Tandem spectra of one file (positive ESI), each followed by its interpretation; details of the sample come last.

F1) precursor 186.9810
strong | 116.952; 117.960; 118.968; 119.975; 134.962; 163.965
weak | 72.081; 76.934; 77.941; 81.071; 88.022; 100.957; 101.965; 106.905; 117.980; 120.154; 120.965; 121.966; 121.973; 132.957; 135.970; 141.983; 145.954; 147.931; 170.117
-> Reads as inorganic or metal-containing ion. (p = 0.80). Retention time: 6.4 min.

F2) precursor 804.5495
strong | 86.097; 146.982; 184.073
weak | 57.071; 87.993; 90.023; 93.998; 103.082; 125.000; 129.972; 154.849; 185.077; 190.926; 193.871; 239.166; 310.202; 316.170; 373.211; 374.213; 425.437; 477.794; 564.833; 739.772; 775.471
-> Ion formula probably C44H80NNaO8P+. Class: Glycerophospholipids. (p = 0.87). Retention time: 6.5 min.
Assigned peaks: m/z 57.071 C4H9+; m/z 86.097 C5H12N+; m/z 146.982 C2H5NaO4P+; m/z 310.202 C17H28NO4+; m/z 316.170 C22H22NO+; m/z 373.211 C17H35NaO5P+; m/z 425.437 C28H57O2+

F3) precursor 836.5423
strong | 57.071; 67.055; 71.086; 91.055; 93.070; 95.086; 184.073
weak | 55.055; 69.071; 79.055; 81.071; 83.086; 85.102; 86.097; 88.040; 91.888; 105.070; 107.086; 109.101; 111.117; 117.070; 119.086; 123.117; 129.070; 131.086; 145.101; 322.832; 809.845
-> Ion formula probably C46H79NO10P+. Class: Glycerophospholipids. (p = 0.69). Retention time: 6.3 min.
Assigned peaks: m/z 55.055 C4H7+; m/z 57.071 C4H9+; m/z 67.055 C5H7+; m/z 69.071 C5H9+; m/z 71.086 C5H11+; m/z 79.055 C6H7+; m/z 81.071 C6H9+; m/z 83.086 C6H11+; m/z 85.102 C6H13+; m/z 86.097 C5H12N+; m/z 88.040 C3H6NO2+; m/z 91.055 C7H7+; m/z 93.070 C7H9+; m/z 95.086 C7H11+; m/z 105.070 C8H9+; m/z 107.086 C8H11+; m/z 109.101 C8H13+; m/z 111.117 C8H15+; m/z 117.070 C9H9+; m/z 119.086 C9H11+; m/z 123.117 C9H15+; m/z 129.070 C10H9+; m/z 131.086 C10H11+; m/z 145.101 C11H13+; m/z 184.073 C5H15NO4P+

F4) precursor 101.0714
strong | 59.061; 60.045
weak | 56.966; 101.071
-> Ion formula probably C4H9N2O+. (p = 0.88). Retention time: 6.4 min.
Assigned peaks: m/z 59.061 C2H7N2+ loss of C2H2O; m/z 60.045 C2H6NO+ loss of C2H3N; m/z 101.071 C4H9N2O+ precursor

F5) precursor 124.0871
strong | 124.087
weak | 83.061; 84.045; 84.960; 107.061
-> Ion formula probably C6H10N3+. Retention time: 6.4 min.

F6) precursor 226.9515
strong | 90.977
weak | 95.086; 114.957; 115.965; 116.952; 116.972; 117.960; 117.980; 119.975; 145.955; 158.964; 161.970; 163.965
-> Reads as inorganic or metal-containing ion. (p = 0.80). Retention time: 6.5 min.

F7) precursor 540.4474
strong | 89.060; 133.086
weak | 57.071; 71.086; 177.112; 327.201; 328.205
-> Tentatively CCCCCCCCCCCCCCOCCOCCOCCOCCOCCOCCOCCO or a related isomer (C28H58O8, [M+NH4]+). Class: Organooxygen compounds. (p = 0.60). Retention time: 6.5 min.
Possible structures for C28H58O8 [M+NH4]+ (probability): 60% CCCCCCCCCCCCCCOCCOCCOCCOCCOCCOCCOCCO; 40% something else
Assigned peaks: m/z 57.071 C4H9+; m/z 71.086 C5H11+; m/z 327.201 C14H31O8+

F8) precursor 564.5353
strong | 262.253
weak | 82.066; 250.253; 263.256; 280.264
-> A weak lead: Cer 36:2;O2, C36H69NO3, [M+H]+. (p = 0.53). Retention time: 6.6 min.
Assigned peaks: m/z 82.066 C5H8N+; m/z 250.253 C17H32N+; m/z 262.253 C18H32N+; m/z 280.264 C18H34NO+

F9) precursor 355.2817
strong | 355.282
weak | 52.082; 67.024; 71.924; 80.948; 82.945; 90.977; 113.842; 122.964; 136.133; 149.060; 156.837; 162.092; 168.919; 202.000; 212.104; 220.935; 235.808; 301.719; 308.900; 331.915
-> The ion is C19H40NaO4+. This ion alone may not settle the call. Retention time: 6.3 min.

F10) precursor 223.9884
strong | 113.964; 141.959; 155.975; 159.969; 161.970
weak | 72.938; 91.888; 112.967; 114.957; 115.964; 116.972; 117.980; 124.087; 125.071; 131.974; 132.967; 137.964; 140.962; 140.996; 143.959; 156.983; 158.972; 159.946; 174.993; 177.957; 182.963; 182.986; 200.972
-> Reads as inorganic or metal-containing ion. (p = 0.80). Retention time: 6.5 min.

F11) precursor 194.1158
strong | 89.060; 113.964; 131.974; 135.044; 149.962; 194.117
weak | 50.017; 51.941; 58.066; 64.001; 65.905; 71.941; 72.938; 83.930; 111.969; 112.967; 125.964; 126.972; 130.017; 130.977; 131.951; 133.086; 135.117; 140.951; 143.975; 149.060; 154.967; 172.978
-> Low-mass fragments fit 133.086 C6H13O3+, 89.060 C4H9O2+. Possible markers: 133.086 (polyethylene glycol unit), 89.060 (polyethylene glycol unit). Retention time: 6.3 min.

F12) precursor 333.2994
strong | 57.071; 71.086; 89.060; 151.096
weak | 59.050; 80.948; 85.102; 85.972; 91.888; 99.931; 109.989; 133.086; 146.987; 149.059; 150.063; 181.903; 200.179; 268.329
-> Tentatively 2-[2-(2-tridecoxyethoxy)ethoxy]ethanol, CCCCCCCCCCCCCOCCOCCOCCO or a related isomer (C19H40O4, [M+H]+). Class: Organooxygen compounds. (p = 0.62). Retention time: 6.4 min.
Possible structures for C19H40O4 [M+H]+ (probability): 62% 2-[2-(2-tridecoxyethoxy)ethoxy]ethanol, CCCCCCCCCCCCCOCCOCCOCCO; 4% 2-[2-[2-(11-methyldodecoxy)ethoxy]ethoxy]ethanol, CC(C)CCCCCCCCCCOCCOCCOCCO; 34% something else
Assigned peaks: m/z 57.071 C4H9+; m/z 59.050 C3H7O+; m/z 71.086 C5H11+; m/z 85.102 C6H13+; m/z 151.096 C6H15O4+ loss of C13H26

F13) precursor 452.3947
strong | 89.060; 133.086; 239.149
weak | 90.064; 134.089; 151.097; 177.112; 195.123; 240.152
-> Likely CCCCCCCCCCCCCCOCCOCCOCCOCCOCCO or a close isomer (C24H50O6, [M+NH4]+). Class: Organooxygen compounds. (p = 0.75). Retention time: 6.6 min.
Possible structures for C24H50O6 [M+NH4]+ (probability): 75% CCCCCCCCCCCCCCOCCOCCOCCOCCOCCO; 25% something else
Assigned peaks: m/z 151.097 C6H15O4+; m/z 195.123 C8H19O5+; m/z 239.149 C10H23O6+

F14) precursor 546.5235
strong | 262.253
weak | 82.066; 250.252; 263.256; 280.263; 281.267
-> A weak lead: Cer 36:2;O2, C36H69NO3, [M+H-H2O]+. (p = 0.57). Retention time: 6.3 min.
Assigned peaks: m/z 82.066 C5H8N+; m/z 262.253 C18H32N+; m/z 280.263 C18H34NO+

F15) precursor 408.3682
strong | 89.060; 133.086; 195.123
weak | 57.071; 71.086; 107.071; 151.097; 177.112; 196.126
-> Tentatively 2-[2-[2-(2-tetradecoxyethoxy)ethoxy]ethoxy]ethanol, CCCCCCCCCCCCCCOCCOCCOCCOCCO or a related isomer (C22H46O5, [M+NH4]+). Class: Organooxygen compounds. (p = 0.64). Retention time: 6.6 min.
Possible structures for C22H46O5 [M+NH4]+ (probability): 64% 2-[2-[2-(2-tetradecoxyethoxy)ethoxy]ethoxy]ethanol, CCCCCCCCCCCCCCOCCOCCOCCOCCO; 36% something else
Assigned peaks: m/z 57.071 C4H9+; m/z 71.086 C5H11+; m/z 107.071 C4H11O3+; m/z 151.097 C6H15O4+; m/z 195.123 C8H19O5+

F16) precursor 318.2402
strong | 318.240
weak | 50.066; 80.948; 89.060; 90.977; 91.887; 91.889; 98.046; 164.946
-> The ion is C18H33NNaO2+. This ion alone may not settle the call. Retention time: 6.3 min.

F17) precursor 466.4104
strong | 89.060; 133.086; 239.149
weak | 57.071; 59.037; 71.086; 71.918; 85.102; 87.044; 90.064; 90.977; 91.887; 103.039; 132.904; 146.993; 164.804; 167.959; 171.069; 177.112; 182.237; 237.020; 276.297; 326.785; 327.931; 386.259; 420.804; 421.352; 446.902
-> Tentatively CCCCCCCCCCCCCCCOCCOCCOCCOCCOCCO or a related isomer (C25H52O6, [M+NH4]+). Class: Organooxygen compounds. (p = 0.53). Retention time: 6.3 min.
Possible structures for C25H52O6 [M+NH4]+ (probability): 53% CCCCCCCCCCCCCCCOCCOCCOCCOCCOCCO; 47% something else
Assigned peaks: m/z 57.071 C4H9+; m/z 71.086 C5H11+; m/z 85.102 C6H13+; m/z 87.044 C4H7O2+; m/z 103.039 C4H7O3+; m/z 239.149 C10H23O6+; m/z 421.352 C23H49O6+ loss of C2H7N

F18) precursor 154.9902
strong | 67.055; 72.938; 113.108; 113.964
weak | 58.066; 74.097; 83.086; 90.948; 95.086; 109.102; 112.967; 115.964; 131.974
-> Likely iron adduct ion: FeC4H7N2O+. (p = 0.94). Retention time: 6.3 min.

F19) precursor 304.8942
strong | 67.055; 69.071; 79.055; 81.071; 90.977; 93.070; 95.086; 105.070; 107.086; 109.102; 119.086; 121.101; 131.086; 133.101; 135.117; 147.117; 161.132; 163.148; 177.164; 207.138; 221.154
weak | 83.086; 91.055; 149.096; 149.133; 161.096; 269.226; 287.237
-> Low-mass fragments fit 95.086 C7H11+, 93.070 C7H9+, 91.055 C7H7+, 83.086 C6H11+. Possible markers: 91.055 (benzyl or tropylium). Retention time: 6.6 min.

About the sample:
Organism: Homo sapiens
Instrument: Q Exactive
Study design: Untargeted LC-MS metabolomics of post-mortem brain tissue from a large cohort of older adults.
Sample: material: brain tissue
Data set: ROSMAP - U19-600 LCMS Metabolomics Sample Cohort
Keywords: brain
